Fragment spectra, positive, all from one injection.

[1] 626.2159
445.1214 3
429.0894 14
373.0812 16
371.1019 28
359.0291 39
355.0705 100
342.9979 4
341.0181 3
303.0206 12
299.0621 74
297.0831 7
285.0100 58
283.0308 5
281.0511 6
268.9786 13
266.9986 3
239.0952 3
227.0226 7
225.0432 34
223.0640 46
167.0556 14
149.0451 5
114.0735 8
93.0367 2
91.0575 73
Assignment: Reads as siloxane background ion. (p = 0.95). It comes off at 11.1 min.

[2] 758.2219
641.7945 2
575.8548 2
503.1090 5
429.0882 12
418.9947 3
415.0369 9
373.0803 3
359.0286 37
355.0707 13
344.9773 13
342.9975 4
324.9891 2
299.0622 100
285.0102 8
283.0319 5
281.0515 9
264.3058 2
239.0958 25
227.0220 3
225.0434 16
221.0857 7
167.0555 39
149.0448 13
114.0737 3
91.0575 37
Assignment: Reads as siloxane background ion. (p = 0.95). It comes off at 11.1 min.

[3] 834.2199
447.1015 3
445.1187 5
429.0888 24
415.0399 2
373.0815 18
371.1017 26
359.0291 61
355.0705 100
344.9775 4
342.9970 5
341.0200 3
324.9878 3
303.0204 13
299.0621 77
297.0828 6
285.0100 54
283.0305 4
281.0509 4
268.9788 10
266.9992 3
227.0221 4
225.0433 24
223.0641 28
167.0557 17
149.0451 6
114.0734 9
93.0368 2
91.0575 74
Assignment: Reads as siloxane background ion. (p = 0.95). It comes off at 11.1 min.

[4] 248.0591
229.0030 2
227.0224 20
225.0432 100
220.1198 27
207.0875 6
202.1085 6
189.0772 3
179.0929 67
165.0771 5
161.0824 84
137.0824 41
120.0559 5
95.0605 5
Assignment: By mass alone: 161.0824 C8H9N4+. Formula: undetermined. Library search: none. It comes off at 11.2 min.

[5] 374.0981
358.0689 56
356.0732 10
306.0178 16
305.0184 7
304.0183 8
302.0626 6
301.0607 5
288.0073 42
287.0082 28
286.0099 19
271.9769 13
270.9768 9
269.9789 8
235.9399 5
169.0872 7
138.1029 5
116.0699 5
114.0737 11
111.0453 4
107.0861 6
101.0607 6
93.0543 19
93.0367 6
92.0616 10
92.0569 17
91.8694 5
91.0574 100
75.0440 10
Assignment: By mass alone: 138.1029 C7H12N3+, 107.0861 C8H11+, 93.0543 C3H9O3+, 75.0440 C3H7O2+. Formula: undetermined. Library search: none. It comes off at 11.2 min.

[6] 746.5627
647.5369 6
489.0537 13
420.0582 7
418.9957 31
415.0363 40
373.0779 8
359.0303 14
355.0709 17
344.9769 26
302.9674 7
299.0618 56 C9H15O11+
297.0839 9
227.0214 10
225.0437 27
223.0641 25
217.2684 7
215.2109 7
212.8280 5
192.1142 6
177.1130 11 C8H17O4+
175.0764 6 C11H11O2+
133.8885 6
133.0861 50 C6H13O3+
117.0912 10 C6H13O2+
99.9131 6
92.9889 5
91.0575 36
89.0599 100 C4H9O2+
87.0443 16 C4H7O2+
85.1015 18 C6H13+
Assignment: Ion formula probably C37H80NO13+. (p = 0.69). It comes off at 11.1 min.
Candidates for C37H76O13 [M+NH4]+, with the chance of each: CCCCCCCCCCCCCOCCOCCOCCOCCOCCOCCOCCOCCOCCOCCOCCOCCO 0.18; not listed 0.82

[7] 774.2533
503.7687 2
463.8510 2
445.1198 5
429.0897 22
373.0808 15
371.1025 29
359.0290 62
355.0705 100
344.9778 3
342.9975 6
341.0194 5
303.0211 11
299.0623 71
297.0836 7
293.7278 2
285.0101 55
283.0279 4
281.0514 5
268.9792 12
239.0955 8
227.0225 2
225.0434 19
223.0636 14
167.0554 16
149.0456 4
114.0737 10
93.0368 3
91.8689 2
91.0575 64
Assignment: Reads as siloxane background ion. (p = 0.95). It comes off at 11.2 min.

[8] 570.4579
553.4315 9 C29H61O9+ (NH3 lost)
371.2281 6 C16H35O9+
315.2903 4
283.1757 3
271.2636 5 C17H35O2+
221.1384 2
183.2111 2
177.1124 17 C8H17O4+
133.0861 52 C6H13O3+
117.0911 5 C6H13O2+
111.1170 2
107.0705 3
99.1169 2
97.1013 4
89.0599 100 C4H9O2+
87.0442 4 C4H7O2+
85.1014 16 C6H13+
83.0858 2
Assignment: Likely formula C29H60O9 ([M+NH4]+, ion C29H64NO9+). Likely class: Organooxygen compounds. (p = 0.97). It comes off at 11.1 min.
Candidates for C29H60O9 [M+NH4]+, with the chance of each: CCCCCCCCCCCCCOCCOCCOCCOCCOCCOCCOCCOCCO 0.24; CCCCCCCCCCCCOCCOCCOCCOCCOCCOCCOCCOCCOC 0.04; CC(C)CCCCCCCCCCOCCOCCOCCOCCOCCOCCOCCOCCO 0.03; not listed 0.69

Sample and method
Source given for the study: environmental samples
MS platform: Q Exactive
Run details: material: dissolved organic matter from seawater (PPL extract); method: C18 reverse phase, Q Exactive, positive ESI; setting: oxycline; extract: solid phase extraction (PPL), methanol
Project: Lab ETNP 2017 and 2018
Keywords: DOM, marine metabolomes
MassIVE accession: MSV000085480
